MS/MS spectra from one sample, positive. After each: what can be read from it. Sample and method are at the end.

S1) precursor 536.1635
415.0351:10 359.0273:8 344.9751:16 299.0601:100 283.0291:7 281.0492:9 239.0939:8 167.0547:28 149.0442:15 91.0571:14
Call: Likely siloxane background ion. (p = 0.95). Retention time: 12.0 min.

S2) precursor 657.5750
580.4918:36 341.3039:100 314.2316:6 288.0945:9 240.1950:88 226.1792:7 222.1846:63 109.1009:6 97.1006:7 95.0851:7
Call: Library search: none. Candidate ion formulas, none certain: C38H77N2O6+ (score 0.69, explains 82%). Assuming C38H77N2O6+: fragments: 580.4918 C35H66NO5+, 341.3039 C21H41O3+, 314.2316 C17H32NO4+, 240.1950 C14H26NO2+, 226.1792 C13H24NO2+, 222.1846 C14H24NO+, 109.1009 C8H13+, 97.1006 C7H13+, 95.0851 C7H11+. Retention time: 12.1 min.

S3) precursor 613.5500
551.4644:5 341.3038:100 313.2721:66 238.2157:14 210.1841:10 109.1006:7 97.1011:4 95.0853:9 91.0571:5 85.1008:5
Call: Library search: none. Candidate ion formulas, none certain: C36H73N2O5+ (score 0.24, explains 77%); C41H73O3+ (score 0.16, explains 59%). Small ions: 109.1006 C8H13+, 95.0853 C7H11+, 85.1008 C6H13+. Retention time: 12.1 min.

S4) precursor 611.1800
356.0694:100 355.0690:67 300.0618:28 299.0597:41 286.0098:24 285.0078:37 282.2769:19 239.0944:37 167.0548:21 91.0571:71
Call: Likely siloxane background ion. (p = 0.95). Retention time: 12.1 min.

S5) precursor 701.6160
665.5923:33[C44H77N2O2+ loss of 2 H2O] 533.7916:6 401.3518:54[C26H45N2O+] 384.3245:100[C26H42NO+] 355.2956:7[C20H39N2O3+] 208.0456:5 145.1009:7[C11H13+] 131.0852:27[C10H11+] 117.0693:12[C9H9+] 105.0697:28[C8H9+]
Call: [M+H]+ of C44H80N2O4; a weak lead is CCCCCCC(O)CCCCCCCCCCC(=O)NCc1cccc(CNC(=O)CCCCCCCCCCC(O)CCCCCC)c1 or something close to it. (p = 0.52). Retention time: 12.1 min.
Possible structures for C44H80N2O4 [M+H]+ (probability): CCCCCCC(O)CCCCCCCCCCC(=O)NCc1cccc(CNC(=O)CCCCCCCCCCC(O)CCCCCC)c1 0.52; not listed 0.48

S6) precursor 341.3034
341.3041:100[C21H41O3+ (precursor)] 186.1926:4 134.0339:3 123.1163:3[C9H15+] 109.1007:4[C8H13+] 97.1011:5[C7H13+] 95.0851:15[C7H11+] 91.9125:5 85.1010:16[C6H13+] 81.0697:5[C6H9+]
Call: The ion is C21H41O3+. (p = 0.99). Retention time: 12.2 min.

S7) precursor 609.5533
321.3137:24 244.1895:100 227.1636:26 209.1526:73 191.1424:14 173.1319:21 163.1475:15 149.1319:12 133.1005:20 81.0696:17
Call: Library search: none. Candidate ion formulas, none certain: C37H73N2O4+ (score 0.75, explains 97%). Assuming C37H73N2O4+: fragment formulas: 321.3137 C22H41O+, 244.1895 C13H26NO3+, 227.1636 C13H23O3+, 209.1526 C13H21O2+, 191.1424 C13H19O+, 173.1319 C13H17+, 163.1475 C12H19+, 149.1319 C11H17+, 133.1005 C10H13+, 81.0696 C6H9+. Retention time: 12.5 min.

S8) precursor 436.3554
436.3553:87[C30H46NO+ (precursor)] 181.1003:30[C14H13+] 166.0771:5 120.0801:12[C8H10N+] 106.0647:9[C7H8N+] 91.0539:100[C7H7+]
Call: [M+H]+ of C30H45NO; a weak lead is N,N-dibenzylhexadecanamide, CCCCCCCCCCCCCCCC(=O)N(Cc1ccccc1)Cc1ccccc1 or something close to it. (p = 0.68). Retention time: 12.9 min.
Possible structures for C30H45NO [M+H]+ (probability): N,N-dibenzylhexadecanamide, CCCCCCCCCCCCCCCC(=O)N(Cc1ccccc1)Cc1ccccc1 0.68; not listed 0.32

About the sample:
Source given for the study: environmental samples
MS platform: Q Exactive
Study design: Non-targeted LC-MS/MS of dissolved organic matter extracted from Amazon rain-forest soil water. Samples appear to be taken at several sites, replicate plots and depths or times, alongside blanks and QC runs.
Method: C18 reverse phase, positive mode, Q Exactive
Extract: solid phase extraction (PPL), methanol
Material: soil dissolved organic matter
Dataset: Soil DOM
